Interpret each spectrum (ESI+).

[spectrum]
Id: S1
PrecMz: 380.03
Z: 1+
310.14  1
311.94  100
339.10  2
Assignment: Reads as inorganic or metal-containing ion. This scan alone may not settle the call. Estimated probability 0.78. Elutes at 36.8 min. CE 35.

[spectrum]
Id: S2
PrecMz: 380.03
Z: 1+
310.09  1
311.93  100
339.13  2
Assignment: Reads as inorganic or metal-containing ion. This scan alone may not settle the call. Estimated probability 0.78. Elutes at 37.6 min. CE 35.

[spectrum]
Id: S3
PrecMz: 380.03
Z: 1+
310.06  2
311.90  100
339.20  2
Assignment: Reads as inorganic or metal-containing ion. This scan alone may not settle the call. Estimated probability 0.78. Elutes at 38.3 min. CE 35.

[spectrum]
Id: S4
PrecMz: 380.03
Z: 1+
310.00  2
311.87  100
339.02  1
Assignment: Reads as inorganic or metal-containing ion. This scan alone may not settle the call. Estimated probability 0.78. Elutes at 39.5 min. CE 35.

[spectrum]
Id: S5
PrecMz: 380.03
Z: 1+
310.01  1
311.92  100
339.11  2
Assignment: Reads as inorganic or metal-containing ion. This scan alone may not settle the call. Estimated probability 0.78. Elutes at 39.8 min. CE 35.

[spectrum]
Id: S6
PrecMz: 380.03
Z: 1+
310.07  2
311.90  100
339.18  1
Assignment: Reads as inorganic or metal-containing ion. This scan alone may not settle the call. Estimated probability 0.78. Elutes at 40.5 min. CE 35.

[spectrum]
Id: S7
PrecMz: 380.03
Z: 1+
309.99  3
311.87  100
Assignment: Reads as inorganic or metal-containing ion. This scan alone may not settle the call. Estimated probability 0.78. Elutes at 41.9 min. CE 35.

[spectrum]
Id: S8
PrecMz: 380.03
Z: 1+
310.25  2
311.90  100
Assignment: Reads as inorganic or metal-containing ion. This scan alone may not settle the call. Estimated probability 0.78. Elutes at 42.1 min. CE 35.

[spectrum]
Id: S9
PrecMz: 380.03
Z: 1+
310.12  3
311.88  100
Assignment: Reads as inorganic or metal-containing ion. This scan alone may not settle the call. Estimated probability 0.78. Elutes at 42.8 min. CE 35.

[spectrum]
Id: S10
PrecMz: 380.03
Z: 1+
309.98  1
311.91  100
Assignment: Reads as inorganic or metal-containing ion. This scan alone may not settle the call. Estimated probability 0.78. Elutes at 44.0 min. CE 35.

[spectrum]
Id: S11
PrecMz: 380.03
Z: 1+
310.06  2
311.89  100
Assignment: Reads as inorganic or metal-containing ion. This scan alone may not settle the call. Estimated probability 0.78. Elutes at 44.3 min. CE 35.

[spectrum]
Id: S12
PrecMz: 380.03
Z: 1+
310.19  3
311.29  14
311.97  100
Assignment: Reads as inorganic or metal-containing ion. This scan alone may not settle the call. Estimated probability 0.78. Elutes at 46.2 min. CE 35.

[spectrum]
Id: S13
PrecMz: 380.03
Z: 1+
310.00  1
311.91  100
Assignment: Reads as inorganic or metal-containing ion. This scan alone may not settle the call. Estimated probability 0.78. Elutes at 46.5 min. CE 35.

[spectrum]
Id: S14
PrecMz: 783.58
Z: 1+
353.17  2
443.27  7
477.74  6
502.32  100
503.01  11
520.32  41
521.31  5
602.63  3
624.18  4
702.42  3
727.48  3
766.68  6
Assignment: Tentative composition C44H81NO8P+. The selected precursor is its M+1 isotope peak. Elutes at 46.6 min. CE 35.

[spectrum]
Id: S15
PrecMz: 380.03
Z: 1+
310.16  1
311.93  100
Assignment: Reads as inorganic or metal-containing ion. This scan alone may not settle the call. Estimated probability 0.78. Elutes at 48.6 min. CE 35.

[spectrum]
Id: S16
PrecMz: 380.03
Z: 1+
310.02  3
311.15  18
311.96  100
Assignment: Reads as inorganic or metal-containing ion. This scan alone may not settle the call. Estimated probability 0.78. Elutes at 48.8 min. CE 35.

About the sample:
Listed for the study as a whole: Allium tuberosum, Allium fistulosum x Allium tuberosum, Allium fistulosum, blank sample
MS platform: LTQ-FT (Thermo Fisher Scientific)
Run details: organism: Allium tuberosum; cultivar: Kinumidori; tissue: leaf
Data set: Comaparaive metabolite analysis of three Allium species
